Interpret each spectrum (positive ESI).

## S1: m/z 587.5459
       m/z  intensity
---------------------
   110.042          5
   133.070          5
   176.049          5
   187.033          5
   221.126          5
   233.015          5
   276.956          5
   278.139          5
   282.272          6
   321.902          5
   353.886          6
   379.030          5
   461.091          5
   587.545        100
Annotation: Tentative composition C36H72N2NaO2+. This ion alone may not settle the call. RT = 10.4 min

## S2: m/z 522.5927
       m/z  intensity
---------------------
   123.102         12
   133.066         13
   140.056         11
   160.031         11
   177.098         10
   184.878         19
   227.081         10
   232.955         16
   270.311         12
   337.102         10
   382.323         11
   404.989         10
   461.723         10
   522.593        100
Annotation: Tentative composition C36H76N+. This scan alone may not settle the call. RT = 9.1 min

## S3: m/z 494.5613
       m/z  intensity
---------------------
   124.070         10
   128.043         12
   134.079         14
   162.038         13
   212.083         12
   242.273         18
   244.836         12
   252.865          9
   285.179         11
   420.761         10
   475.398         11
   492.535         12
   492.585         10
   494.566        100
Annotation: Tentative composition C34H72N+. This scan alone may not settle the call. Much of the strong signal is not assigned to this ion. RT = 9.8 min

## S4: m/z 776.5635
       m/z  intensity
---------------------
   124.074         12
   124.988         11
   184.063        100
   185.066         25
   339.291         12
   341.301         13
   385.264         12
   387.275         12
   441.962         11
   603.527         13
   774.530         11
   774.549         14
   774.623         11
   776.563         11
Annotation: Unassigned. RT = 9.0 min

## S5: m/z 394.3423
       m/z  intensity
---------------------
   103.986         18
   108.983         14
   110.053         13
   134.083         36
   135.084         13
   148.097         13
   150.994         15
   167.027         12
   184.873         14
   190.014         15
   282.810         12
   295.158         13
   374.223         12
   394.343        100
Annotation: No annotation. RT = 10.5 min

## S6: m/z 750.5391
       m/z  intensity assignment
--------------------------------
   146.970         16
   184.062        100
   361.264         23
   362.272         13
   363.289         12 C23H39O3+
   387.281         12
   484.277         10
   549.478         11
   571.461         36
   606.553         11
   607.553         13
   609.535         12 C38H74O3P+
   695.454         18
   748.520          9
Annotation: Tentative composition C43H77NO7P+. This scan alone may not settle the call. RT = 9.1 min

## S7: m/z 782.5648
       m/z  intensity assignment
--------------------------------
    83.040          9
   146.969         36
   184.061        100
   185.066         14
   377.078          8
   577.513         21
   578.507         10
   599.500         17 C39H67O4+
   600.495         11
   721.478         15
   723.495          9 C41H72O8P+
   724.505         10
   780.549         28
   782.569         50 C44H81NO8P+ precursor
Annotation: A weak lead: PC 36:4, C44H80NO8P, [M+H]+. This scan alone may not settle the call. RT = 10.6 min

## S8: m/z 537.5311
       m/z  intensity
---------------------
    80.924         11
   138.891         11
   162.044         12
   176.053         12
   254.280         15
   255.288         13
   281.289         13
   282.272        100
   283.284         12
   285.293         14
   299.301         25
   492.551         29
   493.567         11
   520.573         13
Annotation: Tentative composition C34H69N2O2+. This scan alone may not settle the call. Much of the strong signal is not assigned to this ion. RT = 11.1 min

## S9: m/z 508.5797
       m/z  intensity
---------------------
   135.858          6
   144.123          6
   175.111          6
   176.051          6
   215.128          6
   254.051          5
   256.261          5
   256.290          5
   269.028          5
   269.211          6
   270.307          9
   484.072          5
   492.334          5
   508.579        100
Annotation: Tentative composition C35H74N+. This scan alone may not settle the call. RT = 9.5 min

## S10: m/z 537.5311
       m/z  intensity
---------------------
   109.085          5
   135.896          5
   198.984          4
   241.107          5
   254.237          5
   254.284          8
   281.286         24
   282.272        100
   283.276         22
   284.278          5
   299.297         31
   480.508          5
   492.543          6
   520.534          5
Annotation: Tentative composition C34H69N2O2+. This scan alone may not settle the call. RT = 10.5 min

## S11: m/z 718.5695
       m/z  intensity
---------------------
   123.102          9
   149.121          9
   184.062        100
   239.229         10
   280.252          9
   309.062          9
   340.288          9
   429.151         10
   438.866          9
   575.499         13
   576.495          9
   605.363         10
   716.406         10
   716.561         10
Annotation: Tentative composition C40H81NO7P+. This scan alone may not settle the call. RT = 9.7 min

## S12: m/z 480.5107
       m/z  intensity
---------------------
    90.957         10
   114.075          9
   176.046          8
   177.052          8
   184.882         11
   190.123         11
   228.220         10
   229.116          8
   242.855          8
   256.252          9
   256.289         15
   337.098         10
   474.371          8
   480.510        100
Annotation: Tentative composition C32H66NO+. This scan alone may not settle the call. RT = 10.8 min

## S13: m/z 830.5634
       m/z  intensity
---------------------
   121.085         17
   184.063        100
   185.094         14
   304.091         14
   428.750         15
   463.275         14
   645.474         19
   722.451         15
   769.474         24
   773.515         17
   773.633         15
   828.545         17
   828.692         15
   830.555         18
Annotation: Tentative composition C48H81NO8P+. This scan alone may not settle the call. RT = 9.6 min

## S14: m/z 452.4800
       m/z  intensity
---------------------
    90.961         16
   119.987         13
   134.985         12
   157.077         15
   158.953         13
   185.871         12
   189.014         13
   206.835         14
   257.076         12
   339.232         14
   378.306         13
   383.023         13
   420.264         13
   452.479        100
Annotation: Tentative composition C30H62NO+. This scan alone may not settle the call. Much of the strong signal is not assigned to this ion. RT = 10.6 min

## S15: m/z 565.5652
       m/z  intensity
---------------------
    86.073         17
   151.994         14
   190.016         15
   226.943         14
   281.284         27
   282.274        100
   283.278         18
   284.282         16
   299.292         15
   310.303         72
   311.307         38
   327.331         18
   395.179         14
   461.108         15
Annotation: Tentative composition C36H73N2O2+. This scan alone may not settle the call. Much of the strong signal is not assigned to this ion. RT = 10.3 min

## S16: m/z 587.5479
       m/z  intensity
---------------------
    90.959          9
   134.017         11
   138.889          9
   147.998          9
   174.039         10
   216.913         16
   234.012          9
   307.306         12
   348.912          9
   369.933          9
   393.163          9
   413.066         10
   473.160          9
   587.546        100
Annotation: Tentative composition C36H72N2NaO2+. This ion alone may not settle the call. RT = 10.9 min

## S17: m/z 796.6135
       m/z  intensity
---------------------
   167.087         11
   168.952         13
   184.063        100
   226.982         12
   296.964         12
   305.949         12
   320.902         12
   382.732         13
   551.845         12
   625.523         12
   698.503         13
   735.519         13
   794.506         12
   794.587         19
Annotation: Tentative composition C44H88NNaO7P+. This ion alone may not settle the call. RT = 10.2 min

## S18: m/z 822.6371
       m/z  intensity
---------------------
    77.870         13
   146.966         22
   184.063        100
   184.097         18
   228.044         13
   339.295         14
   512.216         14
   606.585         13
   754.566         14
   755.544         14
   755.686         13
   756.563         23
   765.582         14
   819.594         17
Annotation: The ion is C48H89NO7P+. This scan alone may not settle the call. Much of the strong signal is not assigned to this ion. RT = 9.3 min

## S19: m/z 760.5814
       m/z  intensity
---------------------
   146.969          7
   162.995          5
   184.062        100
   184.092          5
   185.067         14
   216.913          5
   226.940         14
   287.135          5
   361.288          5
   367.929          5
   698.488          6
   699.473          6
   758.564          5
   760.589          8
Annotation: The ion is C42H83NO8P+. This scan alone may not settle the call. RT = 11.1 min

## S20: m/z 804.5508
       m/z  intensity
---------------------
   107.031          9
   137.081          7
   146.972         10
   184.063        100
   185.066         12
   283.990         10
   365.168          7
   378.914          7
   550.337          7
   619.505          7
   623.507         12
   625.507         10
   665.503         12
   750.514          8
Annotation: Tentative composition C46H79NO8P+. This scan alone may not settle the call. Much of the strong signal is not assigned to this ion. RT = 9.5 min

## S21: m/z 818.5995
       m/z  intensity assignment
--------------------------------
    86.078         10
   136.073          8
   146.970         15
   184.061        100
   223.058         10
   388.897         10
   635.542          9 C43H71O3+
   681.889          9
   754.528          9
   757.514         17
   758.557         23 C46H79O6P+•
   759.512         19
   816.582         15
   818.595         14
Annotation: Tentative composition C48H85NO7P+. This scan alone may not settle the call. RT = 9.7 min

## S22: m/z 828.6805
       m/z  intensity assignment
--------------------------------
    93.051         10
   104.089          9
   184.061        100
   206.201         10
   233.155         10 C15H21O2+
   305.977         27
   306.021          9
   342.823          9
   387.292          9
   458.857         12
   565.536          9
   625.492          9
   649.500          9
   725.554         10
Annotation: A weak lead: PC O-40:2, C48H94NO7P, [M+H]+. This scan alone may not settle the call. RT = 9.0 min

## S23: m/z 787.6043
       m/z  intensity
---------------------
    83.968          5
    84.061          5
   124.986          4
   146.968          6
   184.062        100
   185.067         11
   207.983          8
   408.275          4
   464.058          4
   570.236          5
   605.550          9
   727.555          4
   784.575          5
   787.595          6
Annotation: Tentative composition C44H85NO8P+. The selected precursor is its M+1 isotope peak. RT = 10.4 min

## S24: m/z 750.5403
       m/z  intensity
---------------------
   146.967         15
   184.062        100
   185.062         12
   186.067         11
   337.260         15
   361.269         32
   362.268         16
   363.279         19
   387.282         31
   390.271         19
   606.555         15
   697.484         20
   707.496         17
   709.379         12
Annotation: Tentative composition C43H77NO7P+. RT = 9.6 min

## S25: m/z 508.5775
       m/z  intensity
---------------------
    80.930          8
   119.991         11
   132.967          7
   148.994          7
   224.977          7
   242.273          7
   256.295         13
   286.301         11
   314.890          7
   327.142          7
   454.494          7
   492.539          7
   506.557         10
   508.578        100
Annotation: Tentative composition C35H74N+. This scan alone may not settle the call. RT = 10.7 min

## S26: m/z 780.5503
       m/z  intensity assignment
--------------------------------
    95.066         10
   146.968         36
   184.062        100
   185.068          7
   573.502          6
   577.507         14
   597.484         15
   598.476          8
   599.495         19
   721.473         25 C39H71NaO8P+
   722.478         13 C38H70NNaO8P+
   723.495         12 C39H73NaO8P+
   724.493          7 C38H72NNaO8P+
   780.545         17 C42H80NNaO8P+ precursor
Annotation: Tentative composition C42H80NNaO8P+. RT = 10.2 min

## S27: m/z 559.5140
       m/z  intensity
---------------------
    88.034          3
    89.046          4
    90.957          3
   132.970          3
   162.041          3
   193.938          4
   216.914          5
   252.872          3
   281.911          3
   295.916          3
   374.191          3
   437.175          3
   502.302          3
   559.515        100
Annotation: Tentative composition C34H68N2NaO2+. This ion alone may not settle the call. RT = 10.5 min

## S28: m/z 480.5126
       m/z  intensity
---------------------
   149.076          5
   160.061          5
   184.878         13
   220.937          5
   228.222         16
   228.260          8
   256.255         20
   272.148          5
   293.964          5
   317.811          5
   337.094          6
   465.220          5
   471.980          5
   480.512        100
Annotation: Tentative composition C32H66NO+. This scan alone may not settle the call. RT = 10.2 min

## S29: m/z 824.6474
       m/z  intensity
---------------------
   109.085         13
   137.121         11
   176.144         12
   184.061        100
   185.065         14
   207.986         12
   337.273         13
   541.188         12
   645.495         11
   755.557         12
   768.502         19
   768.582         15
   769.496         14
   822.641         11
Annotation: Tentative composition C48H91NO7P+. This scan alone may not settle the call. RT = 9.5 min

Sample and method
Instrument: maXis
Sample metadata: method: C18 reversed-phase, positive ESI, maXis qTOF; run type: blank
Dataset: Cross Sectional CF Sputum Samples
